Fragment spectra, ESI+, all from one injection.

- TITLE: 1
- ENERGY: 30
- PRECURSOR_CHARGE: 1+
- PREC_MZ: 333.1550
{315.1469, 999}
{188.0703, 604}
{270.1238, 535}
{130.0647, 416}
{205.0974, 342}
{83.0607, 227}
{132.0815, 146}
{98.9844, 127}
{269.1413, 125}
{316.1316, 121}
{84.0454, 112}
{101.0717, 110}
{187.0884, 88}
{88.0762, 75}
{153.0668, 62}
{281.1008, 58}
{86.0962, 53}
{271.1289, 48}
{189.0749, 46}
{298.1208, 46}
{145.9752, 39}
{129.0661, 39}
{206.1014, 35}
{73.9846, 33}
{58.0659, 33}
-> Mass differences fit NH3 to 316.1316, H2O to 315.1469, CH2O2 + H2O to 269.1413. Tentatively Glutaminyl-tryptophan, NC(=O)CCC(N)C(=O)NC(Cc1c[nH]c2ccccc12)C(=O)O or a related isomer (C16H20N4O4, [M+H]+). Estimated probability 0.63. Retention time: 348 s.
Chance of each structure for C16H20N4O4 [M+H]+: Glutaminyl-tryptophan, NC(=O)CCC(N)C(=O)NC(Cc1c[nH]c2ccccc12)C(=O)O, p=63%; NC(=O)C(N)CCC(=O)NC(Cc1c[nH]c2ccccc12)C(=O)O, p=4%; none of these, p=33%

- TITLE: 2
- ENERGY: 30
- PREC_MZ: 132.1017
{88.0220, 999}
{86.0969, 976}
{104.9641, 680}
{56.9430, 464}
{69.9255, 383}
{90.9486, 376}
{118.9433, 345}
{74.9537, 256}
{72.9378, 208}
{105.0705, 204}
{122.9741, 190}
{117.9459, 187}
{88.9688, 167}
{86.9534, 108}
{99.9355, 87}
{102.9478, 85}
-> Mass differences fit CH2O2 to 86.0969. The ion is C6H14NO2+. Some main peaks are unassigned, so the spectrum may be mixed. Retention time: 348 s.

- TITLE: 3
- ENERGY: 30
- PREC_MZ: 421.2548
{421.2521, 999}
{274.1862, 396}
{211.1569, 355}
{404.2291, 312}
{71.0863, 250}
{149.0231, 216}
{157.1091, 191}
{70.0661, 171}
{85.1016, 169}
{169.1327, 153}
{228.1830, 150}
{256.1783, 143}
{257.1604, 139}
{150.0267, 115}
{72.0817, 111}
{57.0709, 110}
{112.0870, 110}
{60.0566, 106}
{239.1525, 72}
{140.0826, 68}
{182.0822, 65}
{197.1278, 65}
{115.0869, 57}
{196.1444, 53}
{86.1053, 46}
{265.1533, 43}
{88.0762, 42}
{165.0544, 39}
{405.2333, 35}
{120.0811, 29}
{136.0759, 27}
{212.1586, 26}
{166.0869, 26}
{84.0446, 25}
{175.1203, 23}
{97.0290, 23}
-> Small ions: 157.1091 C6H13N4O+, 140.0826 C6H10N3O+, 120.0811 C8H10N+, 115.0869 C5H11N2O+, 112.0870 C5H10N3+, 88.0762 C4H10NO+, 85.1016 C6H13+, 71.0863 C5H11+. Retention time: 349 s.

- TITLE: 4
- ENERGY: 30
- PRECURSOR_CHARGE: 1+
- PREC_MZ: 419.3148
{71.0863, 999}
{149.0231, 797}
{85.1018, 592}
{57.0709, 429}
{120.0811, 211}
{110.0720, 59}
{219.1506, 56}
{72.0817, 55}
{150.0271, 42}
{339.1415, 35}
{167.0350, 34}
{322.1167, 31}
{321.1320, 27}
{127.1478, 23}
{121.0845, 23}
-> Small ions: 120.0811 C8H10N+, 110.0720 C5H8N3+, 85.1018 C6H13+, 71.0863 C5H11+. Often a marker: 120.0811 (phenylalanine immonium); isomers are possible. Retention time: 349 s.

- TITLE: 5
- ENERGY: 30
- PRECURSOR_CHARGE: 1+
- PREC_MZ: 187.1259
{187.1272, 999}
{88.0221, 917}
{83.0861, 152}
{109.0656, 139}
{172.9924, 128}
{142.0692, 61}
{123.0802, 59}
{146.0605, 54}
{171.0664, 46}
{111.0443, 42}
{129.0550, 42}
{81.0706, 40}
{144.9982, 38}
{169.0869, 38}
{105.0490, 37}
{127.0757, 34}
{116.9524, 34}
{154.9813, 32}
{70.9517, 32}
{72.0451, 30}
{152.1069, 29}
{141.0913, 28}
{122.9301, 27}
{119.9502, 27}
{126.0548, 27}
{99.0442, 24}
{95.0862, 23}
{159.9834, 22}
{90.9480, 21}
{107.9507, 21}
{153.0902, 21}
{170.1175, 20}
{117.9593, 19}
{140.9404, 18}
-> Fragments: 142.0692 C7H12NS+, 105.0490 C3H9N2S+, 88.0221 C3H6NS+, 83.0861 C6H11+, 81.0706 C6H9+. C9H19N2S+; most likely C9H18N2S as [M+H]+. No structure assigned. Estimated probability 0.72. Retention time: 349 s.
Chance of each structure for C9H18N2S [M+H]+: 3-cyclohexyl-1,1-dimethylthiourea, CN(C)C(=S)NC1CCCCC1, p=45%; none of these, p=55%

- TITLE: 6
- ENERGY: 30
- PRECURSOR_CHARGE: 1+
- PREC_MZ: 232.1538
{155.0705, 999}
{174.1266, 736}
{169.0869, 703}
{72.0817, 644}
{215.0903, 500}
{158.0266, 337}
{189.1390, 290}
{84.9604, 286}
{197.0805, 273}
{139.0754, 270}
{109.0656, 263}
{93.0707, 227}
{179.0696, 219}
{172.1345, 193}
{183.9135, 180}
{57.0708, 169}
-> Mass differences fit C2H4O2 to 172.1345. Assigned ions: 169.0869 C9H13O3+, 155.0705 C8H11O3+, 72.0817 C4H10N+. Tentative composition C11H22NO4+. Estimated probability 0.83. Retention time: 349 s.

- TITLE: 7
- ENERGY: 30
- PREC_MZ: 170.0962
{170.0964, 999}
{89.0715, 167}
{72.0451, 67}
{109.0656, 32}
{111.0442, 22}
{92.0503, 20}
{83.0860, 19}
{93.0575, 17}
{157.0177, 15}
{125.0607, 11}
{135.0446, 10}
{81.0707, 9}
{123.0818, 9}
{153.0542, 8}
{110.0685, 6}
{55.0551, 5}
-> Mass differences fit C6H6 to 92.0503. Peaks explained: 92.0503 C6H6N+, 81.0707 C6H9+. The ion is C12H12N+. Retention time: 349 s.

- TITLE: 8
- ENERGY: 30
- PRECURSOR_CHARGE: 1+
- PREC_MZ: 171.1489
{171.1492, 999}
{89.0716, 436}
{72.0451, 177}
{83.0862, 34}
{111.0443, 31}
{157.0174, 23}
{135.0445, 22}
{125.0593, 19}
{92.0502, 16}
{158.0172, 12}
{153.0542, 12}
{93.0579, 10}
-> Peaks explained: 89.0716 C3H9N2O+, 83.0862 C6H11+, 72.0451 C3H6NO+. [M+H]+ of C9H18N2O; best candidate, uncertain: 3-Cyclohexyl-1,1-dimethylurea, CN(C)C(=O)NC1CCCCC1. Estimated probability 0.55. Retention time: 350 s.
Chance of each structure for C9H18N2O [M+H]+: 3-Cyclohexyl-1,1-dimethylurea, CN(C)C(=O)NC1CCCCC1, p=55%; none of these, p=45%

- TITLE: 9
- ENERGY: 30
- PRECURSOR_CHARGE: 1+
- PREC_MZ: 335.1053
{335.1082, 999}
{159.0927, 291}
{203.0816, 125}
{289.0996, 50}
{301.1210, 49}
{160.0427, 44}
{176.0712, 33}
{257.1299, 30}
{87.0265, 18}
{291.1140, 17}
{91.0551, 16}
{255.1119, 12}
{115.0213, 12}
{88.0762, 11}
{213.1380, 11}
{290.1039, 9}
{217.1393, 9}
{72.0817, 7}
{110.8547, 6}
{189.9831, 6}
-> Peaks explained: 203.0816 C11H11N2O2+, 159.0927 C10H11N2+. Tentatively Penicillin G, CC1(C)SC2C(NC(=O)Cc3ccccc3)C(=O)N2C1C(=O)O or a related isomer (C16H18N2O4S, [M+H]+). Likely class: Carboxylic acids and derivatives. Estimated probability 0.61. Retention time: 351 s.
Chance of each structure for C16H18N2O4S [M+H]+: benzylpenicillenic acid, CC(C)(S)C(NC=C1N=C(Cc2ccccc2)OC1=O)C(=O)O, p=30%; benzylpenillic acid, CC1(C)SC2C(C(=O)O)N=C(Cc3ccccc3)N2C1C(=O)O, p=15%; Penicillin G, CC1(C)SC2C(NC(=O)Cc3ccccc3)C(=O)N2C1C(=O)O, p=6%; CC1(C)SC(C2N=C(Cc3ccccc3)OC2=O)NC1C(=O)O, p=3%; none of these, p=46%

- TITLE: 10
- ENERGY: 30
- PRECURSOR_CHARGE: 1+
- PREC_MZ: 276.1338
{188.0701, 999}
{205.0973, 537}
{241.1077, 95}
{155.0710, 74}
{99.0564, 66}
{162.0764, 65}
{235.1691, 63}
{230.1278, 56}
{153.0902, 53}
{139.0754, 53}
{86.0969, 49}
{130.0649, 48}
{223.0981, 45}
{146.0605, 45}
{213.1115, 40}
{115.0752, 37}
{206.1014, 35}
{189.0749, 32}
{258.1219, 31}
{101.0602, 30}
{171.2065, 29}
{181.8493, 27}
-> Fragment formulas: 205.0973 C11H13N2O2+, 155.0710 C8H11O3+, 99.0564 C4H7N2O+. The ion is C14H18N3O3+. Retention time: 351 s.

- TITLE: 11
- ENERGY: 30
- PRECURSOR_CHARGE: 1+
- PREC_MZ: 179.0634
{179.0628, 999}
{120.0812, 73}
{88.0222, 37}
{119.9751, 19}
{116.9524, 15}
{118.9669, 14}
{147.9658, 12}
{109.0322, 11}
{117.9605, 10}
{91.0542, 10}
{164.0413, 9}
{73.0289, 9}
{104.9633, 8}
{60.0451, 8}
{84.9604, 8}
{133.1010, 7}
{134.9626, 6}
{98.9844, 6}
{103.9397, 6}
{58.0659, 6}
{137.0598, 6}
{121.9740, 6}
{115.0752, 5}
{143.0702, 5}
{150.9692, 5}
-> Small ions: 120.0812 C8H10N+, 91.0542 C7H7+. Often a marker: 120.0812 (phenylalanine immonium); isomers are possible. Ranked ion formulas (unconfirmed): C9H11N2S+ (30% of fragment height). Retention time: 351 s.

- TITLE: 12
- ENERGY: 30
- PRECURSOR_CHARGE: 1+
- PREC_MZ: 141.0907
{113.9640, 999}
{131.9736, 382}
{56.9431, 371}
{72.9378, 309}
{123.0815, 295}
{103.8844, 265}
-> Mass differences fit H2O to 123.0815. Tentative composition C8H13O2+. Some main peaks are unassigned, so the spectrum may be mixed. Retention time: 351 s.

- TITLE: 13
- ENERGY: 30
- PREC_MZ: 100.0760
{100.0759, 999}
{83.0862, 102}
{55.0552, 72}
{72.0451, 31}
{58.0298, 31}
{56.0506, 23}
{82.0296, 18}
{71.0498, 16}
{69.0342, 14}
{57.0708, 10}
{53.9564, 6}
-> Mass differences fit C2H4 to 72.0451, CH5N to 69.0342, C3H6 to 58.0298, CH3NO to 55.0552. Peaks explained: 72.0451 C3H6NO+, 55.0552 C4H7+. Tentative composition C5H10NO+. Estimated probability 0.85. Retention time: 351 s.

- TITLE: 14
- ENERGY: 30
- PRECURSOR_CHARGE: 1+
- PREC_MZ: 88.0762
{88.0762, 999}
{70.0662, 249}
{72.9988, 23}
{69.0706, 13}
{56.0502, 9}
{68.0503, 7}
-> Mass differences fit H2O to 70.0662. The ion is C4H10NO+. Estimated probability 0.92. Retention time: 353 s.
Chance of each structure: Diethanolamine, OCCNCCO as [M+H-H2O]+, p=28%; 1,2-dimethylaziridin-2-ol, CN1CC1(C)O as [M+H]+, p=5%; 2-(1-Aziridinyl)ethanol, OCCN1CC1 as [M+H]+, p=4%; none of these, p=63%

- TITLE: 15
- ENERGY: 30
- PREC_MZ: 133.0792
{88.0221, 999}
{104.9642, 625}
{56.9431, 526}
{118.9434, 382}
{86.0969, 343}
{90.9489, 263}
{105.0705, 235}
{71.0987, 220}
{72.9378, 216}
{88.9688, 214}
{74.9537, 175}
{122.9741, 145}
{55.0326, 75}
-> Mass differences fit C2H7N to 88.0221. Fragments: 88.0221 C3H6NS+, 86.0969 C5H12N+. Tentative composition C5H13N2S+. Some main peaks are unassigned, so the spectrum may be mixed. Retention time: 353 s.

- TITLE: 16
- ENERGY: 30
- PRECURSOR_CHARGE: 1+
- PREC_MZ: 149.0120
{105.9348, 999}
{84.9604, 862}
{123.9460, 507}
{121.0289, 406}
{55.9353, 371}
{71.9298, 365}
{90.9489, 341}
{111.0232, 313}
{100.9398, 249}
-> Reads as inorganic or metal-containing ion. Estimated probability 0.80. Retention time: 354 s.

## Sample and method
Species: Homo sapiens
MS platform: Agilent 6545 QTOF
Material: breast cancer cells
Strain: MDA-MB-231
Extract: 80% methanol
Genotype: KDM2B knockdown (shKDM2B)
Sample: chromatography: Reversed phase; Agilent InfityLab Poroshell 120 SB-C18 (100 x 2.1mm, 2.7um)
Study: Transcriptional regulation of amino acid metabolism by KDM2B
